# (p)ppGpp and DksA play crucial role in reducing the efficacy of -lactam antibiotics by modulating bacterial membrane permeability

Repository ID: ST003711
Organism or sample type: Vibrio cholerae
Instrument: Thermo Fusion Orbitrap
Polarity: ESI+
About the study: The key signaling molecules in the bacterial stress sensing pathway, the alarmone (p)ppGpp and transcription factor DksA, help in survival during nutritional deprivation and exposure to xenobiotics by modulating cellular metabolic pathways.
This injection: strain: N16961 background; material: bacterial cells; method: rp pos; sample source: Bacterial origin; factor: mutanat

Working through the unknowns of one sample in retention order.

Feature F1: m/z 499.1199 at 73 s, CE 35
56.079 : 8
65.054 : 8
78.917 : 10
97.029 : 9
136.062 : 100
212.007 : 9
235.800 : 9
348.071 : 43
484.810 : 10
Small ions: 136.062 C5H6N5+, 97.029 C5H5O2+.

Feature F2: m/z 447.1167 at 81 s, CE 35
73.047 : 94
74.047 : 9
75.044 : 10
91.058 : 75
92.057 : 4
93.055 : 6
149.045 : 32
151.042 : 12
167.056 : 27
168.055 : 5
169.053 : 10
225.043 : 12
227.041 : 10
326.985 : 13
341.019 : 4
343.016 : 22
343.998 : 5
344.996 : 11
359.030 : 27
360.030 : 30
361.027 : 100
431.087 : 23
Small ions: 149.045 C5H9O5+, 93.055 C3H9O3+, 75.044 C3H7O2+.

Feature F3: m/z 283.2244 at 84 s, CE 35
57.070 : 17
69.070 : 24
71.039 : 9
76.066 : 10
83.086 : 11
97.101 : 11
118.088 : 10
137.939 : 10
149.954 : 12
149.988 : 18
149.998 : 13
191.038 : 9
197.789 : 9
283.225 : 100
The ion is C15H32NaO3+. Another ion of the same compound would help confirm this.

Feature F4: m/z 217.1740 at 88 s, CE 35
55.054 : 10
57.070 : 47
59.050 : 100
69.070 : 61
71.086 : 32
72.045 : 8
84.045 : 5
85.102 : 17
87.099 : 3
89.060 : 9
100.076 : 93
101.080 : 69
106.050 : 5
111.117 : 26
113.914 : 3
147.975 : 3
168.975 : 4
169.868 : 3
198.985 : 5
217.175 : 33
[M+H]+ of C10H21N3O2; best candidate, uncertain: N-[3-(3-acetamidopropylamino)propyl]acetamide, CC(=O)NCCCNCCCNC(C)=O. What was isolated is the M+1 isotope of that ion.

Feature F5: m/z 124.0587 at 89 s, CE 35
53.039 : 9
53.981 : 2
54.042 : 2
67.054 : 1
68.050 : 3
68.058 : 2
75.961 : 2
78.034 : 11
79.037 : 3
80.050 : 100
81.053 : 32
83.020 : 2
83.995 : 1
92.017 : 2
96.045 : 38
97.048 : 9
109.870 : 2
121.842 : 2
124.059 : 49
Likely Nicotinamide, NC(=O)c1cccnc1 (C6H6N2O, [M+H]+). Class: Pyridines and derivatives. What was isolated is the M+1 isotope of that ion. The spectrum may be mixed.

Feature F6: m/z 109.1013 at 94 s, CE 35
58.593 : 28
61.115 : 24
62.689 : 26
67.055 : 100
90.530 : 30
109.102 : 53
The ion is C8H13+. This scan alone may not settle the call.

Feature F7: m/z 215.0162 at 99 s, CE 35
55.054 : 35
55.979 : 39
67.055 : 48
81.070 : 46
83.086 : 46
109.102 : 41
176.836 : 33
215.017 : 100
The ion is C6H8NaO7+. Another ion of the same compound would help confirm this.

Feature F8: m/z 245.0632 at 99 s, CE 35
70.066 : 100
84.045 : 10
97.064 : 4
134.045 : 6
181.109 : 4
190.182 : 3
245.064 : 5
Small ions: 84.045 C4H6NO+, 70.066 C4H8N+.
